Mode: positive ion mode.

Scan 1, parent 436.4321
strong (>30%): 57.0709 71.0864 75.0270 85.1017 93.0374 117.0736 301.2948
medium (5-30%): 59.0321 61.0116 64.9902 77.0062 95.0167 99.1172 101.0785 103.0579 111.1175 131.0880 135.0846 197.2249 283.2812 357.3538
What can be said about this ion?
By mass alone: 111.1175 C8H15+, 99.1172 C7H15+, 85.1017 C6H13+. No formula scored well. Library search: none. Retention time: 1280 s. Collision energy 30.

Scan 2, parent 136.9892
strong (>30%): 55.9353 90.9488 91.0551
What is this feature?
Likely inorganic or metal-containing ion. A better scan would help confirm this. Confidence 0.78. Retention time: 1280 s. Collision energy 30.

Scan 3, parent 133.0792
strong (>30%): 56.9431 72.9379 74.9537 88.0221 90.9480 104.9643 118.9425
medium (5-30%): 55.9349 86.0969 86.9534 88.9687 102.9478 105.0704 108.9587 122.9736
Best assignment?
Likely inorganic or metal-containing ion. Confidence 0.80. The spectrum may be mixed. Retention time: 1282 s. Collision energy 30.

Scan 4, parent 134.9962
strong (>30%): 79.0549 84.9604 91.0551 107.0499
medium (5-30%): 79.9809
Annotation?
No formula scored well. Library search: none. Retention time: 1281 s. Collision energy 30.

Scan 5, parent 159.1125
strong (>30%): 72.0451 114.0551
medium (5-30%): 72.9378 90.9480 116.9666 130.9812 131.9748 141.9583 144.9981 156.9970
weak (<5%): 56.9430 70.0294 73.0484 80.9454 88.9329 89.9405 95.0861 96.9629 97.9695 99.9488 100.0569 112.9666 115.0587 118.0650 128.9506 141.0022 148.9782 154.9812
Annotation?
Mass differences fit C2H7N to 114.0551. Peaks explained: 114.0551 C5H8NO2+, 72.0451 C3H6NO+. [M+H]+ of C7H14N2O2; a weak lead is N,N-dimethylmorpholine-4-carboxamide, CN(C)C(=O)N1CCOCC1 or something close to it. Confidence 0.51. Retention time: 1281 s. Collision energy 30.
Candidates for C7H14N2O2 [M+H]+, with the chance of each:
- N,N-dimethylmorpholine-4-carboxamide, CN(C)C(=O)N1CCOCC1: 48%
- none of these: 52%

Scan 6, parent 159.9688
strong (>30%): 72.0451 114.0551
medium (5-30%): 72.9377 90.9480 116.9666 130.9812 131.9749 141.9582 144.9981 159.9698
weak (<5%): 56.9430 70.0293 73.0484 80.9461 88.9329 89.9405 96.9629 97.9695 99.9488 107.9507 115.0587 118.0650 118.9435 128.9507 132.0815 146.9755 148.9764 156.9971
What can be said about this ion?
Likely inorganic or metal-containing ion. A better scan would help confirm this. Confidence 0.78. Retention time: 1282 s. Collision energy 30.

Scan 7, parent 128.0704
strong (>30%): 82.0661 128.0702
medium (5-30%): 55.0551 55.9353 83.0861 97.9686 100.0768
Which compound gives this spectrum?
Mass differences fit CO to 100.0768, CH2O2 to 82.0661. Composition C6H10NO2+; not identified further. A better scan would help confirm this. Confidence 0.97. Retention time: 1282 s. Collision energy 30.

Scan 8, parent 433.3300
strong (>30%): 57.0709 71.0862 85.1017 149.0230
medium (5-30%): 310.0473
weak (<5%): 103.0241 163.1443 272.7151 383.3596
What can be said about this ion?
Fragments: 149.0230 C8H5O3+, 85.1017 C6H13+, 71.0862 C5H11+, 57.0709 C4H9+. Likely formula C27H44O4 ([M+H]+, ion C27H45O4+). Class: Benzene and substituted derivatives. Confidence 0.92. Retention time: 1284 s. Collision energy 30.
Candidates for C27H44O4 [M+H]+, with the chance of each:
- CC(C)CCCCCCCOC(=O)c1ccccc1C(=O)OCCCCCCC(C)C: 14%
- 2-O-decyl 1-O-nonyl benzene-1,2-dicarboxylate, CCCCCCCCCCOC(=O)c1ccccc1C(=O)OCCCCCCCCC: 9%
- none of these: 77%

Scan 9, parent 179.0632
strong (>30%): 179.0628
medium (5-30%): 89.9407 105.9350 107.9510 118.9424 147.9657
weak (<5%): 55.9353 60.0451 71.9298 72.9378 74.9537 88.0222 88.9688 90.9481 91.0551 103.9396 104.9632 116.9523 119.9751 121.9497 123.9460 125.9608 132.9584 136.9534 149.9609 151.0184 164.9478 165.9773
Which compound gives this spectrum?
Likely inorganic or metal-containing ion. Confidence 0.80. Retention time: 1281 s. Collision energy 30.

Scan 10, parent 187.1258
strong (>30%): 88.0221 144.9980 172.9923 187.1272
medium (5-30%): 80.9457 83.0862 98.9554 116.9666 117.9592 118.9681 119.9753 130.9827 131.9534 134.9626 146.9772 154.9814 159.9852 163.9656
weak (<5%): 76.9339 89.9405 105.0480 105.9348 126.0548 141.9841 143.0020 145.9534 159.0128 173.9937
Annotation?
Fragments: 88.0221 C3H6NS+, 83.0862 C6H11+. Likely formula C9H18N2S ([M+H]+, ion C9H19N2S+). Much of the strong signal is not assigned to this ion. Retention time: 1283 s. Collision energy 30.

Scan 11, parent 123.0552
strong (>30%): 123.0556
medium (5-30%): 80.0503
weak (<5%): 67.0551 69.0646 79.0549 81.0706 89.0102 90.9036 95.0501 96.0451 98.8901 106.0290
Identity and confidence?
Mass differences fit NH3 to 106.0290, HCN to 96.0451, HNCO to 80.0503. Peaks explained: 106.0290 C6H4NO+, 96.0451 C5H6NO+, 80.0503 C5H6N+, 67.0551 C5H7+. [M+H]+ of C6H6N2O; best candidate, uncertain: Nicotinamide, NC(=O)c1cccnc1. Class: Pyridines and derivatives. Confidence 0.55. Retention time: 1281 s. Collision energy 30.
Candidates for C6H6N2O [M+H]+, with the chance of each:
- Nicotinamide, NC(=O)c1cccnc1: 55%
- Isonicotinamide, NC(=O)c1ccncc1: 5%
- none of these: 40%

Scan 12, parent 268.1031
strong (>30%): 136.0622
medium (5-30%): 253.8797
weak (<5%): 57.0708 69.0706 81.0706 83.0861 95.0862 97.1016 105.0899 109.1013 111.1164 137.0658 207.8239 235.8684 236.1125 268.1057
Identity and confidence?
Mass differences fit C5H8O4 to 136.0622. Main product ions: 136.0622 C5H6N5+, 95.0862 C7H11+, 83.0861 C6H11+. [M+H]+ of C10H13N5O4; best candidate, uncertain: Adenosine, Nc1ncnc2c1ncn2C1OC(CO)C(O)C1O. Class: Purine nucleosides. Confidence 0.54. Retention time: 1284 s. Collision energy 30.
Candidates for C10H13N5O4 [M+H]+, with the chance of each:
- Adenosine, Nc1ncnc2c1ncn2C1OC(CO)C(O)C1O: 54%
- none of these: 46%

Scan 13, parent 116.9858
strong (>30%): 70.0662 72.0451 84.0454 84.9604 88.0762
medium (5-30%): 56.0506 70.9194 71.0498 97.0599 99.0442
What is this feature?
Mass differences fit CH4O to 84.9604. No formula scored well. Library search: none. Retention time: 1282 s. Collision energy 30.

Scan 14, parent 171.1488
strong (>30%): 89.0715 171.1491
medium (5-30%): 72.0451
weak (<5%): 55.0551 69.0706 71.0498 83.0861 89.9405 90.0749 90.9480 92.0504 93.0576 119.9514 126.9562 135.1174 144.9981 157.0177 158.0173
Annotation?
[M+H]+ of C9H18N2O; best candidate, uncertain: 3-Cyclohexyl-1,1-dimethylurea, CN(C)C(=O)NC1CCCCC1. Confidence 0.65. Retention time: 1284 s. Collision energy 30.
Candidates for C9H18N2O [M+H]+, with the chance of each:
- 3-Cyclohexyl-1,1-dimethylurea, CN(C)C(=O)NC1CCCCC1: 65%
- none of these: 35%

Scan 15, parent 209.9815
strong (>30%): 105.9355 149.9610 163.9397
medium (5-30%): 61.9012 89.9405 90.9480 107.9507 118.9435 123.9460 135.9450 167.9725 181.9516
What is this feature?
Likely inorganic or metal-containing ion. Confidence 0.80. Retention time: 1284 s. Collision energy 30.

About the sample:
Sample origin: Homo sapiens
Acquired on: Agilent 6545 QTOF
Preparation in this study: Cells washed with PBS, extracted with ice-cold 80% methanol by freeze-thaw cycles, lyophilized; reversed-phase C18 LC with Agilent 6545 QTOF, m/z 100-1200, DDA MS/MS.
Sample metadata: extract: 80% methanol; strain: MDA-MB-231; material: breast cancer cells; genotype: KDM2B knockdown (shKDM2B); chromatography: Reversed phase; Agilent InfityLab Poroshell 120 SB-C18 (100 x 2.1mm, 2.7um)
Data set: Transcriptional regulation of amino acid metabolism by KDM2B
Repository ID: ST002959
